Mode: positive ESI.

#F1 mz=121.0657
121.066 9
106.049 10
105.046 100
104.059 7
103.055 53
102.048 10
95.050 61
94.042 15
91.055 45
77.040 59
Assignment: Composition C8H9O+; not identified further. Confidence 1.00. RT = 20 s.
Peak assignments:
- 91.055 = C7H7+ (CH2O lost)
- 94.042 = C6H6O+•
- 95.050 = C6H7O+ (C2H2 lost)
- 102.048 = C8H6+•
- 103.055 = C8H7+ (H2O lost)
- 121.066 = C8H9O+ precursor

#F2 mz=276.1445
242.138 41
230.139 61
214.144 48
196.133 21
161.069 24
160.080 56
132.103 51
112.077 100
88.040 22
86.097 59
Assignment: Ion C12H22NO6+, likely [M+H]+ of C12H21NO6; structure open. Class: Carboxylic acids and derivatives. Confidence 0.76. RT = 26 s.
Peak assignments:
- 86.097 = C5H12N+
- 88.040 = C3H6NO2+
- 112.077 = C6H10NO+
- 132.103 = C6H14NO2+
- 196.133 = C11H18NO2+ (CH4O4 lost)
- 214.144 = C11H20NO3+ (CH2O3 lost)
- 230.139 = C11H20NO4+ (CH2O2 lost)

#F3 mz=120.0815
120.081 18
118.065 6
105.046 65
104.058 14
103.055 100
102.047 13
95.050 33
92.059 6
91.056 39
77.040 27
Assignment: Ion formula probably C8H10N+. A better scan would help confirm this. Confidence 0.88. RT = 31 s.
Peak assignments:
- 91.056 = C7H7+ (CH3N lost)
- 102.047 = C8H6+•
- 103.055 = C8H7+ (NH3 lost)
- 120.081 = C8H10N+ precursor

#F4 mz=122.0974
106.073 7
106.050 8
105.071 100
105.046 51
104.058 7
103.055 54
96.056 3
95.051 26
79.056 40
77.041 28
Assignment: Mass differences fit NH3 to 105.071, C2H7N to 77.041. Low-mass fragments fit 105.071 C8H9+. RT = 43 s

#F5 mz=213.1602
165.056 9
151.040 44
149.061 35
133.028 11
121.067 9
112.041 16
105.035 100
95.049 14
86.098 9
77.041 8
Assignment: Ion formula probably C11H21N2O2+. Another ion of the same compound would help confirm this. Much of the strong signal is not assigned to this ion. RT = 51 s

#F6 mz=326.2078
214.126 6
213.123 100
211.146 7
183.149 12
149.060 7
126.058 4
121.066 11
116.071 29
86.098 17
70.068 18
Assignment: Tentatively Ile-Pro-Pro, CCC(C)C(N)C(=O)N1CCCC1C(=O)N1CCCC1C(=O)O or a related isomer (C16H27N3O4, [M+H]+). Class: Polypeptides. Confidence 0.52. RT = 51 s.
Candidates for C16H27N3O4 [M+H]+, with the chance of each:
- Ile-Pro-Pro, CCC(C)C(N)C(=O)N1CCCC1C(=O)N1CCCC1C(=O)O 0.34
- Leu-Pro-Pro, CC(C)CC(N)C(=O)N1CCCC1C(=O)N1CCCC1C(=O)O 0.30
- something else 0.36
Peak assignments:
- 116.071 = C5H10NO2+
- 121.066 = C8H9O+
- 149.060 = C9H9O2+
- 183.149 = C10H19N2O+
- 211.146 = C11H19N2O2+
- 213.123 = C10H17N2O3+

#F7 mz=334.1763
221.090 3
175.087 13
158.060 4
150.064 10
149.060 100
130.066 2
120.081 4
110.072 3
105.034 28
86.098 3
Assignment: Ion formula probably C17H24N3O4+. The call may need more than this one scan. Confidence 0.66. RT = 66 s.
Candidates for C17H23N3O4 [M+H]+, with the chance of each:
- Ala-Pro-Phe, CC(N)C(=O)N1CCCC1C(=O)NC(Cc1ccccc1)C(=O)O 0.39
- something else 0.61
Peak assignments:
- 105.034 = C7H5O+
- 149.060 = C9H9O2+
- 175.087 = C10H11N2O+

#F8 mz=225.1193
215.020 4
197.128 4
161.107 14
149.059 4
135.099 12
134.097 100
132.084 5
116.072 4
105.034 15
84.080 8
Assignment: Low-mass fragments fit 134.097 C9H12N+, 84.080 C5H10N+. RT = 77 s

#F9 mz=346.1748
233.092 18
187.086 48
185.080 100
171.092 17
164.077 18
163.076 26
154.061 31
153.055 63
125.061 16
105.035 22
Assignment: Low-mass fragments fit 125.061 C7H9O2+. Formula candidates: C18H24N3O4+ (score 0.50, explains 88%). RT = 139 s

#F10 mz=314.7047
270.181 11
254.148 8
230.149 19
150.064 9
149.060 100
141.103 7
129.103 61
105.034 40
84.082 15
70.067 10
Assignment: Low-mass fragments fit 84.082 C5H10N+. RT = 171 s

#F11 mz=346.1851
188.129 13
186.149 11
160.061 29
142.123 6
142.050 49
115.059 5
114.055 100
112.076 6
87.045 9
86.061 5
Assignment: Low-mass fragments fit 142.050 C6H8NO3+, 114.055 C5H8NO2+, 87.045 C4H7O2+, 86.061 C4H8NO+. RT = 172 s

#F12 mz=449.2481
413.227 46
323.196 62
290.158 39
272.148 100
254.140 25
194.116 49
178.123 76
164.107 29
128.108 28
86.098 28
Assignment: Ion C20H37N2O9+, likely [M+H]+ of C20H36N2O9; structure open. Class: Carboxylic acids and derivatives. Confidence 0.90. RT = 180 s.
Peak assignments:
- 86.098 = C5H12N+
- 128.108 = C7H14NO+
- 164.107 = C10H14NO+
- 178.123 = C11H16NO+
- 254.140 = C13H20NO4+
- 272.148 = C13H22NO5+
- 323.196 = C17H27N2O4+
- 413.227 = C20H33N2O7+ (2 H2O lost)

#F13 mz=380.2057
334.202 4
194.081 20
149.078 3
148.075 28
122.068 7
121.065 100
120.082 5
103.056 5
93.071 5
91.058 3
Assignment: Ion C20H30NO6+, likely [M+H]+ of C20H29NO6; structure open. Class: Carboxylic acids and derivatives. Confidence 0.88. RT = 204 s.
Peak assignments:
- 93.071 = C7H9+
- 120.082 = C8H10N+
- 121.065 = C8H9O+
- 148.075 = C9H10NO+
- 194.081 = C10H12NO3+
- 334.202 = C19H28NO4+ (CH2O2 lost)

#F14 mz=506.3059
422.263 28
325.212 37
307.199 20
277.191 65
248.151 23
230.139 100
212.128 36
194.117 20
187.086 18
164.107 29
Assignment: Not annotated. RT = 210 s

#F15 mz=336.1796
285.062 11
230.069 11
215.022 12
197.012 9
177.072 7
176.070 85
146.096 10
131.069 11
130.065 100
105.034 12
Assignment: Ion C18H26NO5+, likely [M+H]+ of C18H25NO5; structure open. Class: Carboxylic acids and derivatives. Confidence 0.80. RT = 223 s.
Candidates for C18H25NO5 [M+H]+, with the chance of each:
- CCCCCC(=O)CC(NC(Cc1ccccc1)C(=O)O)C(=O)O (in silico) 0.13
- something else 0.87
Peak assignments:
- 105.034 = C7H5O+
- 130.065 = C9H8N+
- 176.070 = C10H10NO2+

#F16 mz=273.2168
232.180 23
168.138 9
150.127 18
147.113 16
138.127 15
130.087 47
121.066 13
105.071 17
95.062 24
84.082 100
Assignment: Likely Lys-C8:0, CCCCCCCC(=O)NC(CCCCN)C(=O)O or a close isomer (C14H28N2O3, [M+H]+). Class: Carboxylic acids and derivatives. Confidence 0.74. RT = 225 s.
Candidates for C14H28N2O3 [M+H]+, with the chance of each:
- Lys-C8:0, CCCCCCCC(=O)NC(CCCCN)C(=O)O 0.35
- N(6)-(Octanoyl)lysine, CCCCCCCC(=O)NCCCCC(N)C(=O)O 0.19
- CC(C)CCCCC(=O)NC(CCCCN)C(=O)O (in silico) 0.04
- something else 0.42
Peak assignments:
- 84.082 = C5H10N+
- 95.062 = C5H7N2+
- 105.071 = C8H9+
- 130.087 = C6H12NO2+
- 138.127 = C9H16N+
- 147.113 = C6H15N2O2+
- 150.127 = C10H16N+
- 168.138 = C10H18NO+

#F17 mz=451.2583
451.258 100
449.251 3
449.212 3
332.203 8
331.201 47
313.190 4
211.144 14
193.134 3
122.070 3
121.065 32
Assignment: Ion formula probably C27H35N2O4+. Confidence 0.70. RT = 236 s.
Peak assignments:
- 121.065 = C8H9O+
- 193.134 = C11H17N2O+
- 211.144 = C11H19N2O2+
- 313.190 = C19H25N2O2+
- 331.201 = C19H27N2O3+

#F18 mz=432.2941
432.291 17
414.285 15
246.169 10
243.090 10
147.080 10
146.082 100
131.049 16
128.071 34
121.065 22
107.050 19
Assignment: Ion formula probably C22H42NO7+. Confidence 0.55. RT = 247 s.
Peak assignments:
- 107.050 = C7H7O+
- 121.065 = C8H9O+
- 128.071 = C6H10NO2+
- 131.049 = C9H7O+
- 146.082 = C6H12NO3+
- 147.080 = C10H11O+
- 246.169 = C12H24NO4+
- 414.285 = C22H40NO6+ (H2O lost)

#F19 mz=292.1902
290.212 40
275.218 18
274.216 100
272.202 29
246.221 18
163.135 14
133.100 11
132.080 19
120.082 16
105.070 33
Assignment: Ion C17H26NO3+, likely [M+H]+ of C17H25NO3; structure open. RT = 255 s

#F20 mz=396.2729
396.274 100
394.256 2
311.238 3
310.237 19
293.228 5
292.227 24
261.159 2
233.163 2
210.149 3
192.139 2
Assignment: Ion formula probably C22H38NO5+. Confidence 0.84. RT = 262 s.
Peak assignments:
- 192.139 = C12H18NO+
- 210.149 = C12H20NO2+
- 292.227 = C18H30NO2+
- 310.237 = C18H32NO3+ (C4H6O2 lost)
- 396.274 = C22H38NO5+ precursor

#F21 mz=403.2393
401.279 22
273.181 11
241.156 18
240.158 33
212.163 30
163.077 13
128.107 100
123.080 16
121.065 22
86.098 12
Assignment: Low-mass fragments fit 86.098 C5H12N+. RT = 266 s

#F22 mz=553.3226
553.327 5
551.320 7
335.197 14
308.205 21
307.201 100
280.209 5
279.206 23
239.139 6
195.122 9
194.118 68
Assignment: Formula candidates: C27H45N4O8+ (score 0.15, explains 86%). RT = 295 s

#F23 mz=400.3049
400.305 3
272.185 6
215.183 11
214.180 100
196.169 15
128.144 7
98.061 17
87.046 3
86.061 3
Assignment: Ion C22H42NO5+, likely [M+H]+ of C22H41NO5; structure open. Confidence 0.74. RT = 296 s.
Peak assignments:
- 98.061 = C5H8NO+
- 128.144 = C8H18N+
- 196.169 = C12H22NO+
- 214.180 = C12H24NO2+
- 272.185 = C14H26NO4+
- 400.305 = C22H42NO5+ precursor

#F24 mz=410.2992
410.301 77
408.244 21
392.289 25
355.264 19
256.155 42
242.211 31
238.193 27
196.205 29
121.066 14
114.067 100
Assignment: Mass differences fit H2O to 392.289. Formula candidates: C22H40N3O4+ (score 0.78, explains 79%). If right, neutral C22H39N3O4, [M+H]+. Assuming C22H40N3O4+: fragments: 392.289 C22H38N3O3+, 256.155 C13H22NO4+, 242.211 C14H28NO2+, 238.193 C13H24N3O+, 196.205 C13H26N+, 121.066 C8H9O+, 114.067 C4H8N3O+. RT = 308 s

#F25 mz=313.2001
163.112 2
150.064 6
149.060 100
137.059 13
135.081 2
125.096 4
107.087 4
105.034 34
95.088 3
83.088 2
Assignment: Ion formula probably C17H29O5+. The call may need more than this one scan. Confidence 0.55. RT = 317 s.
Peak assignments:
- 105.034 = C7H5O+
- 137.059 = C8H9O2+
- 149.060 = C9H9O2+

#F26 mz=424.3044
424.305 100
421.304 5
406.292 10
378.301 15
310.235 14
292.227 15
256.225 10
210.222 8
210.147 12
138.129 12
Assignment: Ion formula probably C24H42NO5+. A better scan would help confirm this. RT = 323 s

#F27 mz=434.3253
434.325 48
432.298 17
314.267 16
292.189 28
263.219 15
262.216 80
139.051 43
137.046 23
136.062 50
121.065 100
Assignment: No annotation. RT = 324 s

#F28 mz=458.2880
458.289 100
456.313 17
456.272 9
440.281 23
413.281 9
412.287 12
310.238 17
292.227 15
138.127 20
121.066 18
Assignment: Ion formula probably C27H40NO5+. Confidence 0.57. RT = 334 s.
Peak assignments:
- 121.066 = C8H9O+
- 138.127 = C9H16N+
- 292.227 = C18H30NO2+
- 310.238 = C18H32NO3+
- 412.287 = C26H38NO3+ (CH2O2 lost)
- 440.281 = C27H38NO4+ (H2O lost)
- 458.289 = C27H40NO5+ precursor

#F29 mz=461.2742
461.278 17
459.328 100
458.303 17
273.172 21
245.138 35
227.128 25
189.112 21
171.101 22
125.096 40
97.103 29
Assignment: Ion C23H41O9+, likely [M+H]+ of C23H40O9; structure open. A better scan would help confirm this. Confidence 0.90. RT = 347 s.
Peak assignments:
- 125.096 = C8H13O+
- 171.101 = C9H15O3+
- 189.112 = C9H17O4+
- 227.128 = C12H19O4+
- 245.138 = C12H21O5+
- 273.172 = C14H25O5+
- 461.278 = C23H41O9+ precursor

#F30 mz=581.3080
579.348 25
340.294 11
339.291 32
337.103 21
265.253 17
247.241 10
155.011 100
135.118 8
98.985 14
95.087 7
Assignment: A weak lead: LPI 18:1, C27H51O12P, [M+H-H2O]+. A better scan would help confirm this. Confidence 0.51. RT = 392 s.
Peak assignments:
- 98.985 = H4O4P+
- 135.118 = C10H15+
- 155.011 = C3H8O5P+
- 247.241 = C18H31+
- 265.253 = C18H33O+
- 339.291 = C21H39O3+

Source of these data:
Organism or sample type: Homo sapiens
Mass spectrometer: maXis
Preparation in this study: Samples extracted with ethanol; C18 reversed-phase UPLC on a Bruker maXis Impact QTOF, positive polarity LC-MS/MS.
Material: feces
Method: C18 RP-UPLC maXis Impact positive mode
Clinical group: healthy late preterm infant
